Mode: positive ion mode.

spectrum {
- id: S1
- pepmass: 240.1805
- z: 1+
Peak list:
89.060	44 [C4H9O2+]
107.070	4
133.086	27
151.097	5 [C6H15O4+ (C4H11NO lost)]
177.112	6 [C8H17O4+ (C2H9NO lost)]
195.123	100 [C8H19O5+ (C2H7N lost)]
}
[M+NH4]+ of C10H22O5, probably 3,6,9,12-Tetraoxatetradecan-1-ol, CCOCCOCCOCCOCCO. Class: Organooxygen compounds. Confidence 0.73. Elutes at 1.8 min.
Possible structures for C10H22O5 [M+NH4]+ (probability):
73% 3,6,9,12-Tetraoxatetradecan-1-ol, CCOCCOCCOCCOCCO
27% something else

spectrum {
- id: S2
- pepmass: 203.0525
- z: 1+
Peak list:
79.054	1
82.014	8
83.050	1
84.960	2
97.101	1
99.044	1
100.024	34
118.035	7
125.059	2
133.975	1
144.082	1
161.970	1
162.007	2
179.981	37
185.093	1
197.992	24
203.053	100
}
Tentative composition C6H12NaO6+. The call may need more than this one scan. Elutes at 1.6 min.

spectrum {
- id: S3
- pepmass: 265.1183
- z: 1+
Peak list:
110.060	1
111.044	1 [C6H7O2+]
173.107	2 [C11H13N2+ (C2H4O4 lost)]
174.079	4 [C10H10N2O+•]
175.087	3 [C10H11N2O+ (C3H6O3 lost)]
187.086	2 [C11H11N2O+ (C2H6O3 lost)]
200.974	1
201.102	2 [C12H13N2O+ (CH2O2 + H2O lost)]
203.118	2 [C12H15N2O+ (CH2O3 lost)]
218.984	9
219.114	3 [C12H15N2O2+ (CH2O2 lost)]
220.117	1
221.128	1 [C12H17N2O2+ (CO2 lost)]
229.097	8 [C13H13N2O2+ (2 H2O lost)]
242.000	1
247.108	24 [C13H15N2O3+ (H2O lost)]
247.145	1
248.092	2 [C13H14NO4+ (NH3 lost)]
265.118	100 [C13H17N2O4+ precursor]
}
Likely formula C13H16N2O4 ([M+H]+, ion C13H17N2O4+). A better scan would help confirm this. Confidence 0.80. Elutes at 1.7 min.

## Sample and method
Source given for the study: environmental samples
Acquired on: Q Exactive
Setting: coral reef
Material: reef water dissolved organic matter
Study: Moorea2021 Diel PearlJam Recharge
Keywords: Coral reefs, DOM
MassIVE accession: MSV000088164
